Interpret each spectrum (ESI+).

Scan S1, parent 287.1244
121.0741 [112], 131.0612 [190] (C8H7N2+), 132.0685 [289] (C8H8N2+•),
133.0755 [360] (C8H9N2+), 145.0758 [210] (C9H9N2+), 147.0547 [109] (C8H7N2O+),
150.0767 [93] (C5H12NO4+), 156.0694 [136], 160.0614 [149] (C6H10NO4+),
161.0708 [999] (C9H9N2O+), 161.1045 [165], 162.0741 [159],
163.0862 [147] (C9H11N2O+), 173.0734 [96], 175.0881 [143],
191.0816 [296] (C10H11N2O2+), 203.0790 [201], 269.1479 [116]
Annotation: Tentative composition C12H19N2O6+. Estimated probability 0.53. Retention time: 71 s.

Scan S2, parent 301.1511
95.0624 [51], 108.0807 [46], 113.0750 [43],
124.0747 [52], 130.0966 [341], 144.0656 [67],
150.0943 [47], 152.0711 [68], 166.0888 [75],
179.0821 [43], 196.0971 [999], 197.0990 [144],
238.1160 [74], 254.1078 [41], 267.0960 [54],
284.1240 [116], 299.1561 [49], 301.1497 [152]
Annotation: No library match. Ranked ion formulas (unconfirmed): C12H21N4O5+ (score 0.82, explains 65%). The first would be C12H20N4O5 as [M+H]+. Assuming C12H21N4O5+: fragments: 284.1240 C12H18N3O5+, 196.0971 C10H14NO3+, 179.0821 C9H11N2O2+, 152.0711 C8H10NO2+, 144.0656 C6H10NO3+, 130.0966 C5H12N3O+, 124.0747 C7H10NO+, 108.0807 C7H10N+. Losses from the precursor: NH3 to 284.1240. Retention time: 72 s.

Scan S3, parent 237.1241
109.0763 [208] (C6H9N2+), 120.0791 [173], 121.0779 [206],
145.0736 [211], 146.0834 [175] (C9H10N2+•), 147.0917 [564],
149.1051 [255], 159.0918 [232] (C10H11N2+), 161.0683 [157],
175.0865 [999] (C10H11N2O+), 176.0930 [572] (C10H12N2O+•), 177.0985 [310],
178.1197 [152], 193.0609 [560] (C9H9N2O3+), 193.0916 [190],
219.1081 [154], 221.0909 [741] (C11H13N2O3+), 237.1234 [464] (C12H17N2O3+ precursor)
Annotation: Tentative composition C12H17N2O3+. Estimated probability 0.56. Retention time: 68 s.

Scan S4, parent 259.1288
95.0617 [250], 96.0666 [270], 109.0761 [270] (C6H9N2+),
123.0922 [319] (C7H11N2+), 133.0762 [445] (C8H9N2+), 135.0915 [632],
147.0906 [367], 149.1085 [293], 153.1025 [908] (C8H13N2O+),
164.0934 [252] (C9H12N2O+•), 177.1013 [270] (C10H13N2O+), 179.1181 [375] (C10H15N2O+),
182.1052 [298] (C9H14N2O2+•), 205.0967 [327] (C11H13N2O2+), 221.1283 [837],
222.1305 [358], 239.1378 [777], 257.1499 [999]
Annotation: Tentative composition C11H19N2O5+. Estimated probability 0.52. Retention time: 76 s.

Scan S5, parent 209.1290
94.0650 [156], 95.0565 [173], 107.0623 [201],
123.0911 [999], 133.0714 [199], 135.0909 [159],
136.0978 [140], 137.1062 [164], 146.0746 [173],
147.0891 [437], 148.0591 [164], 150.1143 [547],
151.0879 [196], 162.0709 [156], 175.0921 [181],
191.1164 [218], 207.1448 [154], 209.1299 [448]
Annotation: Tentative composition C11H17N2O2+. Retention time: 77 s.

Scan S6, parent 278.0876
86.0594 [618] (C4H8NO+), 106.0639 [171] (C7H8N+), 111.0069 [640] (C5H3O3+),
112.0398 [214] (C5H6NO2+), 122.0574 [202], 126.0567 [165],
132.0693 [187], 133.0738 [176], 136.0756 [168] (C8H10NO+),
139.0030 [746], 145.0753 [179], 154.0490 [999] (C7H8NO3+),
159.0921 [177], 175.0858 [414], 178.0484 [331] (C9H8NO3+),
196.0608 [818] (C9H10NO4+), 224.0579 [192], 263.1449 [212]
Annotation: Tentative composition C10H16NO8+. Another ion of the same compound would help confirm this. Estimated probability 0.85. Retention time: 72 s.

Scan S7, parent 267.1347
109.0758 [224] (C6H9N2+), 120.0803 [205] (C8H10N+), 121.0796 [205],
135.0910 [999], 136.0618 [256] (C7H8N2O+•), 139.1204 [226],
159.0920 [207] (C10H11N2+), 161.1090 [237], 163.0861 [322] (C9H11N2O+),
166.0969 [221], 176.0939 [495] (C10H12N2O+•), 177.1015 [351] (C10H13N2O+),
181.0963 [207] (C9H13N2O2+), 189.0996 [251], 205.0952 [355],
239.1414 [211], 251.1040 [270] (C12H15N2O4+), 267.1341 [799] (C13H19N2O4+ precursor)
Annotation: Tentative composition C13H19N2O4+. Another ion of the same compound would help confirm this. Estimated probability 0.67. Retention time: 80 s.

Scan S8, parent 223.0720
80.0485 [273] (C5H6N+), 104.0503 [161] (C7H6N+), 106.0635 [130],
108.0449 [999] (C6H6NO+), 111.0094 [256], 120.0442 [156] (C7H6NO+),
132.0444 [226] (C8H6NO+), 136.0398 [172] (C7H6NO2+), 136.0771 [182],
139.0024 [244], 148.0973 [129], 149.1054 [182],
160.0387 [702] (C9H6NO2+), 161.1062 [200], 165.1020 [141],
175.1222 [168], 177.1019 [138], 178.0535 [130]
Annotation: Tentative composition C10H11N2O4+. Estimated probability 0.57. Retention time: 80 s.

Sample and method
Source: Solanum tuberosum
Instrument: maXis Impact
Strain: Mountain Rose
Method: C18 reversed-phase, positive polarity, maXis Impact
Treatment: Chips
Material: potato tuber
Flesh color: Red
Title: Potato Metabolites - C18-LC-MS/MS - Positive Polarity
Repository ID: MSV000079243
